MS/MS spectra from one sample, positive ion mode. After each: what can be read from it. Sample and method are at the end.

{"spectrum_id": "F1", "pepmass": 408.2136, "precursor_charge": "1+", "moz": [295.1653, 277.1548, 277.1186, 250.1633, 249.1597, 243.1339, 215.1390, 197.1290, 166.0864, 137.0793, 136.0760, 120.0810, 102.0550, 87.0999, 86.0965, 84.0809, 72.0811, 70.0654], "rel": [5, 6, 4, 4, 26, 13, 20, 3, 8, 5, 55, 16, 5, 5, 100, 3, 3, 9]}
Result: C20H30N3O6+; most likely C20H29N3O6 as [M+H]+. No structure assigned. Confidence 0.98. Observed at 2.8 min.
Ranked candidates for C20H29N3O6 [M+H]+: 0.08 Glu-Leu-Phe, CC(C)CC(NC(=O)C(N)CCC(=O)O)C(=O)NC(Cc1ccccc1)C(=O)O; 0.03 Glu-Ile-Phe, CCC(C)C(NC(=O)C(N)CCC(=O)O)C(=O)NC(Cc1ccccc1)C(=O)O; 0.89 none of these
Annotated peaks: 70.0654 = C4H8N+; 86.0965 = C5H12N+; 102.0550 = C4H8NO2+; 120.0810 = C8H10N+; 136.0760 = C8H10NO+; 166.0864 = C9H12NO2+; 215.1390 = C10H19N2O3+; 243.1339 = C11H19N2O4+; 249.1597 = C14H21N2O2+; 277.1548 = C15H21N2O3+; 295.1653 = C15H23N2O4+

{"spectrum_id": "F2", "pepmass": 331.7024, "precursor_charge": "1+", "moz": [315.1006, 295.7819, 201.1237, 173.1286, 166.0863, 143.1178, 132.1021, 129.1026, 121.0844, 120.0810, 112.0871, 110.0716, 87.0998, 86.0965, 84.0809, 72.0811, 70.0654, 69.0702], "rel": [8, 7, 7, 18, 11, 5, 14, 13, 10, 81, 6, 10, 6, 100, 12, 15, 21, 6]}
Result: Small ions: 129.1026 C6H13N2O+, 120.0810 C8H10N+, 112.0871 C5H10N3+, 110.0716 C5H8N3+, 86.0965 C5H12N+, 84.0809 C5H10N+, 72.0811 C4H10N+, 70.0654 C4H8N+, 69.0702 C5H9+. Often a marker: 120.0810 (phenylalanine immonium), 86.0965 (leucine or isoleucine immonium), 70.0654 (proline immonium); isomers are possible. Observed at 2.8 min.

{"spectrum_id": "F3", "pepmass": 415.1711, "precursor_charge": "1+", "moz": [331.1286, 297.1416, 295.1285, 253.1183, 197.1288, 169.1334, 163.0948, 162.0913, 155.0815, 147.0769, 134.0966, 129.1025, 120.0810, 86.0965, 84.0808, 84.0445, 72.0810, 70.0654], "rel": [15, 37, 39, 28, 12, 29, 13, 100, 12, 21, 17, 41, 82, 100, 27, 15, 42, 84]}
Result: Ranked ion formulas (unconfirmed): C18H27N2O9+, score 0.71. Under C18H27N2O9+: peaks explained: 331.1286 C17H19N2O5+, 295.1285 C14H19N2O5+, 253.1183 C12H17N2O4+, 197.1288 C10H17N2O2+, 169.1334 C9H17N2O+, 162.0913 C10H12NO+, 155.0815 C7H11N2O2+, 147.0769 C5H11N2O3+, 134.0966 C9H12N+, 129.1025 C6H13N2O+, 120.0810 C8H10N+, 86.0965 C5H12N+, 84.0808 C5H10N+, 84.0445 C4H6NO+, 72.0810 C4H10N+, 70.0654 C4H8N+. Mass differences fit C6H10O5 to 253.1183. Observed at 1.4 min.

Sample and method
Species: Enterococcus faecium
Instrument: Q Exactive
Preparation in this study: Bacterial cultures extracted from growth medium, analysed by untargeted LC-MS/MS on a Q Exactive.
Sample metadata: treatment: bile acids added; time: 0 h; strain: G000174395 | Enterococcus faecium TX1330; material: bacterial culture
Dataset: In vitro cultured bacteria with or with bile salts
Tags: Bile acids, Mono-culture
Accession: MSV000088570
